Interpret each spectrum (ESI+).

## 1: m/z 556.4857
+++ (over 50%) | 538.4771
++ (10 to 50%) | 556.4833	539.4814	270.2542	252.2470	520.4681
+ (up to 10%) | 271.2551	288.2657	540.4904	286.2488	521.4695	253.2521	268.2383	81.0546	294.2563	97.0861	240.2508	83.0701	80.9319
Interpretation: Candidate ion formulas, none certain: C33H67NO3P+ (77% of fragment height). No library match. Observed at 8.8 min.

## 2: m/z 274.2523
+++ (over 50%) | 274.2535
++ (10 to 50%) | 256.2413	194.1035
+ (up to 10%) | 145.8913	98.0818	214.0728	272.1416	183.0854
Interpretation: Best ion formula, uncertain: C19H32N+. A better scan would help confirm this. Observed at 8.9 min.

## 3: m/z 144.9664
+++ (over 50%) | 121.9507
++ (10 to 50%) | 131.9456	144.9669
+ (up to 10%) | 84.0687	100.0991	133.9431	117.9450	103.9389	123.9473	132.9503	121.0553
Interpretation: Likely inorganic or metal-containing ion. Observed at 8.9 min.

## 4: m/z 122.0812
+++ (over 50%) | 105.0551 [C4H9O3+ (NH3 lost)]
++ (10 to 50%) | 122.0812 [precursor]	79.0396 [C2H7O3+ (C2H5N lost)]
+ (up to 10%) | 95.0734	107.0608
Interpretation: Best ion formula, uncertain: C4H12NO3+. Observed at 8.9 min.

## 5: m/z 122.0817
+++ (over 50%) | 105.0544 [C4H9O3+ (NH3 lost)]
++ (10 to 50%) | 122.0814 [precursor]
+ (up to 10%) | 79.0400	103.0377	106.0555	102.0242
Interpretation: Best ion formula, uncertain: C4H12NO3+. A better scan would help confirm this. Observed at 9.0 min.

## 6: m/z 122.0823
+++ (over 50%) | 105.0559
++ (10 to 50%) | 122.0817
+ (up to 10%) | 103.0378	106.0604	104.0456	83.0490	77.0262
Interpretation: Neutral losses: NH3 to 105.0559. No confident formula. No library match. Observed at 9.0 min.

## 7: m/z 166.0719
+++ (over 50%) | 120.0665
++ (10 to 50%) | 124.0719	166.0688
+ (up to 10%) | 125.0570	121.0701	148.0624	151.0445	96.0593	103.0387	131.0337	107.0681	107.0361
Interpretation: Best ion formula, uncertain: C5H12NO5+. A better scan would help confirm this. Observed at 9.1 min.

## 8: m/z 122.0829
+++ (over 50%) | 105.0564 [C3H10N2P+ (NH3 lost)]
++ (10 to 50%) | 122.0839 [precursor]
+ (up to 10%) | 103.9393	106.0618	77.0247	103.0418
Interpretation: Best ion formula, uncertain: C3H13N3P+. Observed at 9.1 min.

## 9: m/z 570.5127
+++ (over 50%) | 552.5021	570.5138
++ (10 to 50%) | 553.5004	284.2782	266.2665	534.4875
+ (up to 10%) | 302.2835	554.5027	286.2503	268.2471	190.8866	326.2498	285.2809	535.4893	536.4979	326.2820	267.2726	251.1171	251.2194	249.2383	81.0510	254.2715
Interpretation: Neutral losses: H2O to 552.5021, 2 H2O to 534.4875. No confident formula. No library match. Observed at 9.1 min.

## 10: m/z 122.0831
+++ (over 50%) | 105.0564 [C3H10N2P+ (NH3 lost)]
++ (10 to 50%) | 122.0852 [precursor]
+ (up to 10%) | 106.0614	77.0254
Interpretation: Best ion formula, uncertain: C3H13N3P+. Observed at 9.2 min.

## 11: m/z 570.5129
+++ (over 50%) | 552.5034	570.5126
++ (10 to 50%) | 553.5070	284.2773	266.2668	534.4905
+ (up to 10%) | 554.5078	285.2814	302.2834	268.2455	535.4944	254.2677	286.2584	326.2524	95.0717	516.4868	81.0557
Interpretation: Neutral losses: H2O to 552.5034, 2 H2O to 534.4905. No confident formula. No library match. Observed at 9.2 min.

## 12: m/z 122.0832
+++ (over 50%) | 105.0561 [C3H10N2P+ (NH3 lost)]
++ (10 to 50%) | 122.0840 [precursor]
+ (up to 10%) | 79.0436
Interpretation: Best ion formula, uncertain: C3H13N3P+. Observed at 9.2 min.

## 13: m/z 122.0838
+++ (over 50%) | 105.0567 [C3H10N2P+ (NH3 lost)]
++ (10 to 50%) | 122.0839 [precursor]
+ (up to 10%) | 106.0593
Interpretation: Best ion formula, uncertain: C3H13N3P+. Observed at 9.2 min.

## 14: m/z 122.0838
+++ (over 50%) | 105.0571 [C3H10N2P+ (NH3 lost)]
++ (10 to 50%) | 122.0842 [precursor]
+ (up to 10%) | 103.0437	106.0621	120.0686	105.0169
Interpretation: Best ion formula, uncertain: C3H13N3P+. Observed at 9.3 min.

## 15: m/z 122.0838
+++ (over 50%) | 105.0578 [C3H10N2P+ (NH3 lost)]
++ (10 to 50%) | 122.0846 [precursor]
+ (up to 10%) | 103.0403	77.0340	79.0396	107.0432
Interpretation: Best ion formula, uncertain: C3H13N3P+. Observed at 9.3 min.

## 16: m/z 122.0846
+++ (over 50%) | 105.0581 [C3H10N2P+ (NH3 lost)]
++ (10 to 50%) | 122.0863
+ (up to 10%) | 106.0633	106.0500	79.0417
Interpretation: Best ion formula, uncertain: C3H13N3P+. Observed at 9.3 min.

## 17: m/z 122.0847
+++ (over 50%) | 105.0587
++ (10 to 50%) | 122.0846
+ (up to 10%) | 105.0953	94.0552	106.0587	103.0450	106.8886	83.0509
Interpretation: Best ion formula, uncertain: C3H13N3P+. A better scan would help confirm this. Observed at 9.4 min.

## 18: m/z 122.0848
+++ (over 50%) | 105.0572 [C3H10N2P+ (NH3 lost)]
++ (10 to 50%) | 122.0848 [precursor]
+ (up to 10%) | 106.0595	103.0424	79.0185	106.8588	79.0394
Interpretation: Best ion formula, uncertain: C3H13N3P+. Observed at 9.4 min.

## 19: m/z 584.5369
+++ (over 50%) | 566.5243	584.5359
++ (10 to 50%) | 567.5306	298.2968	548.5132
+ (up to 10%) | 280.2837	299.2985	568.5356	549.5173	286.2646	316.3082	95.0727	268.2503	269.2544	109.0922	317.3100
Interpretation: Neutral losses: H2O to 566.5243, 2 H2O to 548.5132. No confident formula. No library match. Observed at 9.4 min.

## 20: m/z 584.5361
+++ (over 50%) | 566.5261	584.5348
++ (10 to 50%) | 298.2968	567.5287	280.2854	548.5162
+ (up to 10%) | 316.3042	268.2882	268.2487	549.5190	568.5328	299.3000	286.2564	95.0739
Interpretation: Neutral losses: H2O to 566.5261, 2 H2O to 548.5162. Candidate ion formulas, none certain: C34H70N3O4+ (80% of fragment height). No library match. Observed at 9.4 min.

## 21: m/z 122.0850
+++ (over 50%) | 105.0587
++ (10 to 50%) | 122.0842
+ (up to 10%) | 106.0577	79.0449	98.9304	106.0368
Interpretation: Best ion formula, uncertain: C3H13N3P+. A better scan would help confirm this. Observed at 9.4 min.

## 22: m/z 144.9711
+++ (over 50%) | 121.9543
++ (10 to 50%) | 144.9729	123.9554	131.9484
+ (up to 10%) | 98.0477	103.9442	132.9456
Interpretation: Likely inorganic or metal-containing ion. Observed at 9.4 min.

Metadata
Source given for the study: Homo sapiens
Mass spectrometer: maXis
Preparation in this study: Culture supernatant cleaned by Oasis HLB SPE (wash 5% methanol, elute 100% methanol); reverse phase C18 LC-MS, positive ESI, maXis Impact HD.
Medium: tryptic soy broth
Material: culture supernatant
Extract: SPE, 100% methanol elution
Strain: Bacteroides sp. 3 1 19
Method: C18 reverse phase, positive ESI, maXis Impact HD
Setting: aerobic
Data set: HMP cultures full set
